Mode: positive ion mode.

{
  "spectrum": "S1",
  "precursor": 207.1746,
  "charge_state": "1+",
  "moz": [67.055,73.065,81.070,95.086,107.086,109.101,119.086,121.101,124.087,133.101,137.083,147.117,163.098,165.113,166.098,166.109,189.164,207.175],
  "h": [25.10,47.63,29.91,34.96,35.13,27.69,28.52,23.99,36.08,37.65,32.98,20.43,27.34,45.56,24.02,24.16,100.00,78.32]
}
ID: Likely formula C14H22O ([M+H]+, ion C14H23O+). (p = 0.74). RT = 7.4 min.
Peak assignments: 207.175 C14H23O+ (precursor); 189.164 C14H21+; 147.117 C11H15+; 133.101 C10H13+; 121.101 C9H13+; 119.086 C9H11+; 109.101 C8H13+; 107.086 C8H11+; 95.086 C7H11+; 81.070 C6H9+; 73.065 C4H9O+; 67.055 C5H7+

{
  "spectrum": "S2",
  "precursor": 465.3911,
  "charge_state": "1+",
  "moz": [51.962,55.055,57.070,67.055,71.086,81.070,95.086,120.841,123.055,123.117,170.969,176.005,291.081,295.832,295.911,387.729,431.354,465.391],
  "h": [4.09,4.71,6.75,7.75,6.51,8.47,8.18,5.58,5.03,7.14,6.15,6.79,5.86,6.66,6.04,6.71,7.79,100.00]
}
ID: Composition C27H54NaO4+; not identified further. This ion alone may not settle the call. RT = 7.2 min

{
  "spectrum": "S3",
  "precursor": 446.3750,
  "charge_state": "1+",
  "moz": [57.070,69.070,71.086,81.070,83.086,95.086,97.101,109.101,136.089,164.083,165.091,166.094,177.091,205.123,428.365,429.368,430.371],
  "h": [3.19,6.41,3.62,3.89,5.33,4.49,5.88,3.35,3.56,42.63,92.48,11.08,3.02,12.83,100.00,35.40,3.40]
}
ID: Neutral losses: H2O to 428.365. Ranked ion formulas (unconfirmed): C27H48N3O2+ (83% of fragment height). The first would be C27H47N3O2 as [M+H]+. If C27H48N3O2+: main product ions: 428.365 C27H46N3O+, 205.123 C13H17O2+, 165.091 C10H13O2+, 97.101 C7H13+, 95.086 C7H11+, 83.086 C6H11+, 69.070 C5H9+. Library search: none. RT = 7.3 min

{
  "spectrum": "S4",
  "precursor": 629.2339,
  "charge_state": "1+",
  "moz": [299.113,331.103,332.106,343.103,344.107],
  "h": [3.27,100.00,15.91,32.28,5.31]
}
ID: Ranked ion formulas (unconfirmed): C31H37N2O12+ (93% of fragment height). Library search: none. RT = 7.3 min

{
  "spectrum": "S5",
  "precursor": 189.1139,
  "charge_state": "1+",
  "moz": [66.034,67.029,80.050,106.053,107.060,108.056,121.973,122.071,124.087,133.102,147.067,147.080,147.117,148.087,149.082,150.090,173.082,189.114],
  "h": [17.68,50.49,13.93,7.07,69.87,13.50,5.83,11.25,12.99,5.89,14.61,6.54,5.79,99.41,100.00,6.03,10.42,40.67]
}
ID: Best ion formula, uncertain: C10H13N4+. (p = 0.69). RT = 7.4 min.
Peak assignments: 189.114 C10H13N4+ (precursor); 173.082 C9H9N4+; 149.082 C7H9N4+; 148.087 C8H10N3+; 147.067 C7H7N4+; 124.087 C6H10N3+; 122.071 C6H8N3+; 108.056 C5H6N3+; 107.060 C6H7N2+; 80.050 C5H6N+; 67.029 C3H3N2+; 66.034 C4H4N+

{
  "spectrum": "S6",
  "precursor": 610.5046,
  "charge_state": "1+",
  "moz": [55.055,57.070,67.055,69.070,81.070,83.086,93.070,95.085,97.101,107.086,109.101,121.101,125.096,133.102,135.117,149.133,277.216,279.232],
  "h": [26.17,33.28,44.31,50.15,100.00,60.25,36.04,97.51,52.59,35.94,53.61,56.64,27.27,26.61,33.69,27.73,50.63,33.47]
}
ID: Tentatively the lipid FA 36:4;O4 (C36H64O6, [M+NH4]+). (p = 0.51). RT = 7.1 min.
Peak assignments: 279.232 C18H31O2+; 277.216 C18H29O2+; 149.133 C11H17+; 135.117 C10H15+; 133.102 C10H13+; 125.096 C8H13O+; 121.101 C9H13+; 109.101 C8H13+; 107.086 C8H11+; 97.101 C7H13+; 95.085 C7H11+; 93.070 C7H9+; 83.086 C6H11+; 81.070 C6H9+; 69.070 C5H9+; 67.055 C5H7+; 57.070 C4H9+; 55.055 C4H7+

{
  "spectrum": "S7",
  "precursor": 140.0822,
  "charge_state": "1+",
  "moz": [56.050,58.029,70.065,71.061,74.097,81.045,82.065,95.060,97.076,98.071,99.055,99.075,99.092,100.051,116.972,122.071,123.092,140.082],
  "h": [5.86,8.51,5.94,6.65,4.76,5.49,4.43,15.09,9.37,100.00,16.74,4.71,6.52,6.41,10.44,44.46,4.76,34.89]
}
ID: Likely formula C6H9N3O ([M+H]+, ion C6H10N3O+). (p = 0.85). RT = 7.4 min.
Peak assignments: 140.082 C6H10N3O+ (precursor); 122.071 C6H8N3+; 100.051 C3H6N3O+; 99.055 C4H7N2O+; 98.071 C4H8N3+; 97.076 C5H9N2+; 95.060 C5H7N2+; 82.065 C5H8N+; 81.045 C4H5N2+; 71.061 C3H7N2+; 70.065 C4H8N+; 58.029 C2H4NO+; 56.050 C3H6N+

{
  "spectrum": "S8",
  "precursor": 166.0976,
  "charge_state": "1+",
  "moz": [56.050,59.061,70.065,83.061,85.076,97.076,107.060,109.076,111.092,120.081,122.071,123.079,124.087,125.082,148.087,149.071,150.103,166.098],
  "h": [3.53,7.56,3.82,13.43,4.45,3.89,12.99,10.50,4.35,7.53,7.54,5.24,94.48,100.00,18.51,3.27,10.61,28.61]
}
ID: Likely formula C8H11N3O ([M+H]+, ion C8H12N3O+). (p = 0.87). RT = 7.2 min.
Ranked candidates for C8H11N3O [M+H]+: N-(2,5-dimethylpyrimidin-4-yl)acetamide, CC(=O)Nc1nc(C)ncc1C (in silico) 0.09; CC(=O)Nc1cnc(C)nc1C (in silico) 0.04; CC(=O)Nc1nc(C)cnc1C (in silico) 0.04; none of these 0.83
Peak assignments: 166.098 C8H12N3O+ (precursor); 148.087 C8H10N3+; 124.087 C6H10N3+; 122.071 C6H8N3+; 111.092 C6H11N2+; 109.076 C6H9N2+; 107.060 C6H7N2+; 85.076 C4H9N2+; 83.061 C4H7N2+; 59.061 C2H7N2+

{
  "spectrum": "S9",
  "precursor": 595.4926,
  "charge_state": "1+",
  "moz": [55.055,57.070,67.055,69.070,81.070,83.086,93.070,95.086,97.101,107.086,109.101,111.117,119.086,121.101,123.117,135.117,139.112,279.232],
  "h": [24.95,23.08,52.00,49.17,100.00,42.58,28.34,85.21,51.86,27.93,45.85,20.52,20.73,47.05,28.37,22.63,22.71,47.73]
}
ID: Likely formula C36H66O6 ([M+H]+, ion C36H67O6+). (p = 0.85). RT = 7.3 min.
Peak assignments: 279.232 C18H31O2+; 139.112 C9H15O+; 135.117 C10H15+; 123.117 C9H15+; 121.101 C9H13+; 119.086 C9H11+; 111.117 C8H15+; 109.101 C8H13+; 107.086 C8H11+; 97.101 C7H13+; 95.086 C7H11+; 93.070 C7H9+; 83.086 C6H11+; 81.070 C6H9+; 69.070 C5H9+; 67.055 C5H7+; 57.070 C4H9+; 55.055 C4H7+

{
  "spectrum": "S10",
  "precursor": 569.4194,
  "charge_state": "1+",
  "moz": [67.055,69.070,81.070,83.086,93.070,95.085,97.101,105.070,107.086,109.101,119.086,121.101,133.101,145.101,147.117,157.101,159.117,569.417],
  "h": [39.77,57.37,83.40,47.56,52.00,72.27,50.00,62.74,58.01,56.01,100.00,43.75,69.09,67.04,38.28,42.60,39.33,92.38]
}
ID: Ranked ion formulas (unconfirmed): C36H57O5+ (100% of fragment height). If C36H57O5+: peaks explained: 159.117 C12H15+, 157.101 C12H13+, 147.117 C11H15+, 145.101 C11H13+, 133.101 C10H13+, 121.101 C9H13+, 119.086 C9H11+, 109.101 C8H13+, 107.086 C8H11+, 105.070 C8H9+, 97.101 C7H13+, 95.085 C7H11+, 93.070 C7H9+, 83.086 C6H11+, 81.070 C6H9+, 69.070 C5H9+, 67.055 C5H7+. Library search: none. RT = 7.3 min

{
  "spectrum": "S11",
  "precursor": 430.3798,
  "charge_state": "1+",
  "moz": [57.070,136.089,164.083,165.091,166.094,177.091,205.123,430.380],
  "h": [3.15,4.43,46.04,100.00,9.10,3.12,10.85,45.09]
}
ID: Low-mass fragments fit 165.091 C10H13O2+. Formula: undetermined. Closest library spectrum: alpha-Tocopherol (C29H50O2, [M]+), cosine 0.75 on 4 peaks; too weak to name it. RT = 7.4 min

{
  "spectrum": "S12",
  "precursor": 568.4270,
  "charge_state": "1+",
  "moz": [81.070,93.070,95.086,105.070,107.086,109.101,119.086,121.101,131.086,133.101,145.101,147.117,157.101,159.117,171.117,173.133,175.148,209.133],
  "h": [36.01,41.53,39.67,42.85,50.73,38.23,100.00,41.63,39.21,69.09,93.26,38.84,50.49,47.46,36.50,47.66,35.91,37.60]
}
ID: Low-mass fragments fit 173.133 C13H17+, 171.117 C13H15+, 159.117 C12H15+, 157.101 C12H13+, 147.117 C11H15+, 145.101 C11H13+, 133.101 C10H13+, 131.086 C10H11+, 121.101 C9H13+, 119.086 C9H11+, 109.101 C8H13+, 107.086 C8H11+, 105.070 C8H9+, 95.086 C7H11+, 93.070 C7H9+, 81.070 C6H9+. Ranked ion formulas (unconfirmed): C38H54N3O+ (100% of fragment height). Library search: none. RT = 7.5 min

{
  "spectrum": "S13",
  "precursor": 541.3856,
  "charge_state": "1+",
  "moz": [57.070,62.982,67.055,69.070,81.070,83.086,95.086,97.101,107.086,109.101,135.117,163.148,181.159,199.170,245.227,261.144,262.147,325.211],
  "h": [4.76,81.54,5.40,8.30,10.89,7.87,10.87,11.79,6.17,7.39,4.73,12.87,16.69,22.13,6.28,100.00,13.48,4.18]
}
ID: Low-mass fragments fit 163.148 C12H19+, 109.101 C8H13+, 107.086 C8H11+, 97.101 C7H13+, 95.086 C7H11+, 83.086 C6H11+, 81.070 C6H9+, 69.070 C5H9+, 67.055 C5H7+. Formula: undetermined. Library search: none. RT = 7.4 min

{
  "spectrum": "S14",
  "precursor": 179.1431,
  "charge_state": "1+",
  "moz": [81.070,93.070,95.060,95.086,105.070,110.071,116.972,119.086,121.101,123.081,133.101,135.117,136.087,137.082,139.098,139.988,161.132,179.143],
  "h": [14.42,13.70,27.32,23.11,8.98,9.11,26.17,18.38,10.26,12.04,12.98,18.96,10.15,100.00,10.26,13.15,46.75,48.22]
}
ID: Likely formula C12H18O ([M+H]+, ion C12H19O+). RT = 7.2 min

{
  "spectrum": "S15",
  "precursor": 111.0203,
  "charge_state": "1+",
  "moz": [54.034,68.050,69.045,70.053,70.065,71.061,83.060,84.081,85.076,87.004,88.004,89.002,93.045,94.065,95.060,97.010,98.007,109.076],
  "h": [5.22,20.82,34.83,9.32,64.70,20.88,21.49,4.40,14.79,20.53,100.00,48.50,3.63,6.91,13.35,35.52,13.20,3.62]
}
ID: Formula: undetermined. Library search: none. RT = 7.2 min

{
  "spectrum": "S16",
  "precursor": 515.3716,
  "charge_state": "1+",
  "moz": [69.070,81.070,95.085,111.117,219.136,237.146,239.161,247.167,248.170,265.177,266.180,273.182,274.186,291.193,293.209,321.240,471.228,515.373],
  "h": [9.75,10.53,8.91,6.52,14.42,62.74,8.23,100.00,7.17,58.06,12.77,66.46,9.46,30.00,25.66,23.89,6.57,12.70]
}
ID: Low-mass fragments fit 111.117 C8H15+, 95.085 C7H11+, 81.070 C6H9+, 69.070 C5H9+. Formula: undetermined. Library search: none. RT = 7.2 min

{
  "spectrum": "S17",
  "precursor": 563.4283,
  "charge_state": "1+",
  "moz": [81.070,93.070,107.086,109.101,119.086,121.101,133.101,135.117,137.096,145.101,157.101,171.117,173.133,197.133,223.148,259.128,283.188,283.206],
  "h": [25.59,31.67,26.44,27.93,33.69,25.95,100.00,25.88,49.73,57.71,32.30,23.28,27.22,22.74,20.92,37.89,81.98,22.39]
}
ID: Low-mass fragments fit 173.133 C13H17+, 171.117 C13H15+, 157.101 C12H13+, 145.101 C11H13+, 137.096 C9H13O+, 135.117 C10H15+, 133.101 C10H13+, 121.101 C9H13+, 119.086 C9H11+, 109.101 C8H13+, 107.086 C8H11+, 93.070 C7H9+, 81.070 C6H9+. Formula: undetermined. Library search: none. RT = 7.4 min

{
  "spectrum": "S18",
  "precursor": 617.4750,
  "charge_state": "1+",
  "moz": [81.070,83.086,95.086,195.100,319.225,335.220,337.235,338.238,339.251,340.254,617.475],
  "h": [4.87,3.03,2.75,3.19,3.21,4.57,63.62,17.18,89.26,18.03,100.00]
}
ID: Best ion formula, uncertain: C36H66NaO6+. (p = 0.68). RT = 7.3 min.
Peak assignments: 617.475 C36H66NaO6+ (precursor); 339.251 C18H36NaO4+; 337.235 C18H34NaO4+; 335.220 C18H32NaO4+; 81.070 C6H9+

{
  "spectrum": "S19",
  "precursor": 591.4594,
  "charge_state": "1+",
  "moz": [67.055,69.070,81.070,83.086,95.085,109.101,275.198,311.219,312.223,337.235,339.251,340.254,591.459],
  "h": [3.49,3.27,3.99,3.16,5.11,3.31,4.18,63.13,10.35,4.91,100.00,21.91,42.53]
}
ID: Best ion formula, uncertain: C34H64NaO6+. (p = 0.61). RT = 7.3 min.
Peak assignments: 591.459 C34H64NaO6+ (precursor); 339.251 C18H36NaO4+; 337.235 C18H34NaO4+; 311.219 C16H32NaO4+; 275.198 C16H28NaO2+; 95.085 C7H11+

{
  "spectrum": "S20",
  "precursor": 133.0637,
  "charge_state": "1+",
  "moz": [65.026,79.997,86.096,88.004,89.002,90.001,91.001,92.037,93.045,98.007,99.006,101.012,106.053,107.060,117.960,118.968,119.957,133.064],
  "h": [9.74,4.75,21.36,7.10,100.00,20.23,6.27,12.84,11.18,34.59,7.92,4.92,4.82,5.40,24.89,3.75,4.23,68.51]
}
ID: Low-mass fragments fit 93.045 C5H5N2+, 86.096 C5H12N+. Formula: undetermined. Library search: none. RT = 7.1 min

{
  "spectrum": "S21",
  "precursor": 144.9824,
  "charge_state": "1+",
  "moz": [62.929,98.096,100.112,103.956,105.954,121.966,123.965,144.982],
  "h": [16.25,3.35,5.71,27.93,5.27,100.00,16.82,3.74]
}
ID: Likely inorganic or metal-containing ion. (p = 0.80). RT = 7.4 min

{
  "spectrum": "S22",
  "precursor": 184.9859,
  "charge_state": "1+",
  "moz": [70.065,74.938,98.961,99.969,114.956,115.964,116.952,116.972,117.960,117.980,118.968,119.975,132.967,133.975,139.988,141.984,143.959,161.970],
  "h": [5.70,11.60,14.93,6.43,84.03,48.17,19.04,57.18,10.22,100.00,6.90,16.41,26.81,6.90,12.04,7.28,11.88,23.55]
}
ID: Likely inorganic or metal-containing ion. This scan alone may not settle the call. (p = 0.78). RT = 7.4 min

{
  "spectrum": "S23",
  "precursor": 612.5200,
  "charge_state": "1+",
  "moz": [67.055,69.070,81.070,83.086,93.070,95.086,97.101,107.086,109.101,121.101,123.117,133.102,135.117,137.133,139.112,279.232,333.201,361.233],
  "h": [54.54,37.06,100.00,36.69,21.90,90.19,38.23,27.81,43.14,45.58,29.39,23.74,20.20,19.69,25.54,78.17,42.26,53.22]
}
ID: Likely the lipid FA 36:3;O4 (C36H66O6, [M+NH4]+). (p = 0.82). RT = 7.3 min.
Peak assignments: 279.232 C18H31O2+; 139.112 C9H15O+; 137.133 C10H17+; 135.117 C10H15+; 133.102 C10H13+; 123.117 C9H15+; 121.101 C9H13+; 109.101 C8H13+; 107.086 C8H11+; 97.101 C7H13+; 95.086 C7H11+; 93.070 C7H9+; 83.086 C6H11+; 81.070 C6H9+; 69.070 C5H9+; 67.055 C5H7+

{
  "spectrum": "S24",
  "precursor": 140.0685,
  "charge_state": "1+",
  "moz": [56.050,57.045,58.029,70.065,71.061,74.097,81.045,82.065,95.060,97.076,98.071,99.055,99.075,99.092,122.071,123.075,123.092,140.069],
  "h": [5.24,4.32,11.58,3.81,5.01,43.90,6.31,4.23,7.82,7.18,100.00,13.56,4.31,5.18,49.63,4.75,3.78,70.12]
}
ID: Low-mass fragments fit 99.055 C4H7N2O+, 98.071 C4H8N3+, 95.060 C5H7N2+, 81.045 C4H5N2+, 71.061 C3H7N2+, 58.029 C2H4NO+, 56.050 C3H6N+. Formula: undetermined. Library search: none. RT = 7.3 min

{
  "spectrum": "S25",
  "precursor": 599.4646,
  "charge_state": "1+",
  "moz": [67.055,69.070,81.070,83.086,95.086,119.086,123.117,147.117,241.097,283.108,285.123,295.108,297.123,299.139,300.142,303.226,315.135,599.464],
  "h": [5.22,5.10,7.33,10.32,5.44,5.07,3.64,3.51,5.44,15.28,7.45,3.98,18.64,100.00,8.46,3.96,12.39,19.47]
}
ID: Composition C36H64NaO5+; not identified further. This ion alone may not settle the call. RT = 7.3 min

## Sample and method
Species: Homo sapiens
Instrument: Q Exactive
Study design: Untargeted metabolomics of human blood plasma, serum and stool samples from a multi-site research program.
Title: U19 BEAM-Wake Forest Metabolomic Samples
Keywords: Serum, Plasma, Fecal
Repository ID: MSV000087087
